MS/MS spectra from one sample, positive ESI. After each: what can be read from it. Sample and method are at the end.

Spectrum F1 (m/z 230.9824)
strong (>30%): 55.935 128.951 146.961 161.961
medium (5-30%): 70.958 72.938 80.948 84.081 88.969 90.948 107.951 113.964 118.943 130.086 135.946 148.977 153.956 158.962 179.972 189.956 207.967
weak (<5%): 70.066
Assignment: Likely inorganic or metal-containing ion. Estimated probability 0.80. RT = 24 s

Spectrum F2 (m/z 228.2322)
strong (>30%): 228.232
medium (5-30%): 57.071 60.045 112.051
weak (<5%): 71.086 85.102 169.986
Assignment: [M+H]+ of C14H29NO; a weak lead is N-dodecylacetamide, CCCCCCCCCCCCNC(C)=O or something close to it. Estimated probability 0.56. RT = 24 s.
Peak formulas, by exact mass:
  m/z 228.232 C14H30NO+ precursor
  m/z 85.102 C6H13+ loss of C8H17NO
  m/z 71.086 C5H11+ loss of C9H19NO
  m/z 60.045 C2H6NO+ loss of C12H24
  m/z 57.071 C4H9+ loss of C10H21NO
Chance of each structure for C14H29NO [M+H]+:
  N-dodecylacetamide, CCCCCCCCCCCCNC(C)=O (56%)
  CC(=O)NCCCCCCCCCC(C)C (in silico) (3%)
  something else (41%)

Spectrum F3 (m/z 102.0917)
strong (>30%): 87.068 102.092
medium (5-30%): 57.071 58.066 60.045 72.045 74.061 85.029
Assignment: Tentative composition C5H12NO+. Estimated probability 0.80. RT = 12 s.
Peak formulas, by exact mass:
  m/z 102.092 C5H12NO+ precursor
  m/z 74.061 C3H8NO+ loss of C2H4
  m/z 72.045 C3H6NO+ loss of C2H6
  m/z 60.045 C2H6NO+ loss of C3H6
  m/z 58.066 C3H8N+ loss of C2H4O
  m/z 57.071 C4H9+ loss of CH3NO

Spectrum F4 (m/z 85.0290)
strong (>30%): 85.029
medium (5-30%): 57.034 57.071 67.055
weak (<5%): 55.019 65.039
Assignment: Likely formula C4H4O2 ([M+H]+, ion C4H5O2+). RT = 2 s

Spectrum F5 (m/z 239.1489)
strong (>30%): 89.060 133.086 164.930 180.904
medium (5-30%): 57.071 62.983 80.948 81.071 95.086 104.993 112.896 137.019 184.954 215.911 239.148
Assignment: [M+H]+ of C10H22O6, probably pentaethylene glycol, OCCOCCOCCOCCOCCO. Class: Organooxygen compounds. Estimated probability 0.75. RT = 24 s.
Peak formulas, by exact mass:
  m/z 239.148 C10H23O6+ precursor
  m/z 133.086 C6H13O3+ (piece *CCOCCOCCO)
  m/z 95.086 C7H11+ loss of C3H12O6
  m/z 89.060 C4H9O2+ (piece *CCOCCO)
  m/z 81.071 C6H9+ loss of C4H14O6
  m/z 57.071 C4H9+ loss of C6H14O6
Chance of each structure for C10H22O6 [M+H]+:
  pentaethylene glycol, OCCOCCOCCOCCOCCO (75%)
  something else (25%)

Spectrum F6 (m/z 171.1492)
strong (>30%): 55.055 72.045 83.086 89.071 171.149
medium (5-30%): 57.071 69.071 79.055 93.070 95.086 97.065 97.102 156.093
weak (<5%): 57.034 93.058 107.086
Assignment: Likely formula C9H18N2O ([M+H]+, ion C9H19N2O+). Estimated probability 0.89. RT = 2 s.
Peak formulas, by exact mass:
  m/z 171.149 C9H19N2O+ precursor
  m/z 107.086 C8H11+ loss of CH8N2O
  m/z 97.102 C7H13+ loss of C2H6N2O
  m/z 97.065 C6H9O+ loss of C3H10N2
  m/z 95.086 C7H11+ loss of C2H8N2O
  m/z 93.070 C7H9+ loss of C2H10N2O
  m/z 89.071 C3H9N2O+ loss of C6H10
  m/z 83.086 C6H11+ loss of C3H8N2O
  m/z 79.055 C6H7+ loss of C3H12N2O
  m/z 72.045 C3H6NO+ loss of C6H13N
  m/z 69.071 C5H9+ loss of C4H10N2O
  m/z 57.071 C4H9+ loss of C5H10N2O
  m/z 57.034 C3H5O+ loss of C6H14N2
  m/z 55.055 C4H7+ loss of C5H12N2O
Chance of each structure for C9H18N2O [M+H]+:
  3-Cyclohexyl-1,1-dimethylurea, CN(C)C(=O)NC1CCCCC1 (24%)
  something else (76%)

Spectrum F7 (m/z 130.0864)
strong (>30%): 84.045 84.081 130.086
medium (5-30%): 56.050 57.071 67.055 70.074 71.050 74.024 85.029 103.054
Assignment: [M+H]+ of C6H11NO2; best candidate, uncertain: Pipecolic acid, O=C(O)C1CCCCN1. Class: Carboxylic acids and derivatives. Estimated probability 0.67. RT = 6 s.
Peak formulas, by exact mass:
  m/z 130.086 C6H12NO2+ precursor
  m/z 85.029 C4H5O2+ loss of C2H7N
  m/z 84.081 C5H10N+ loss of CH2O2
  m/z 84.045 C4H6NO+ loss of C2H6O
  m/z 74.024 C2H4NO2+ loss of C4H8
  m/z 71.050 C4H7O+ loss of C2H5NO
  m/z 67.055 C5H7+ loss of CH5NO2
  m/z 57.071 C4H9+ loss of C2H3NO2
  m/z 56.050 C3H6N+ loss of C3H6O2
Chance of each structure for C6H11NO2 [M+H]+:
  Pipecolic acid, O=C(O)C1CCCCN1 (67%)
  something else (33%)

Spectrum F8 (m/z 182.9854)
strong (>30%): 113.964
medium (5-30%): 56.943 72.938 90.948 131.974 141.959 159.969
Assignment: Likely inorganic or metal-containing ion. Estimated probability 0.80. RT = 15 s

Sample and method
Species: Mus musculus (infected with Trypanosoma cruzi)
Acquired on: Q Exactive
Study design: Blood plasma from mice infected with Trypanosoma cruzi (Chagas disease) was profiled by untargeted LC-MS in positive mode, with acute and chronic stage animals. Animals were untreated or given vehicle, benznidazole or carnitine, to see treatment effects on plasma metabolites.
Health: acute Chagas disease
Material: blood plasma
Latitude and longitude as deposited: 35.19 N, 97.44 W
Extract: methanol (100%)
Treatment: vehicle
Method: polar C18, positive mode, Q Exactive
Dataset: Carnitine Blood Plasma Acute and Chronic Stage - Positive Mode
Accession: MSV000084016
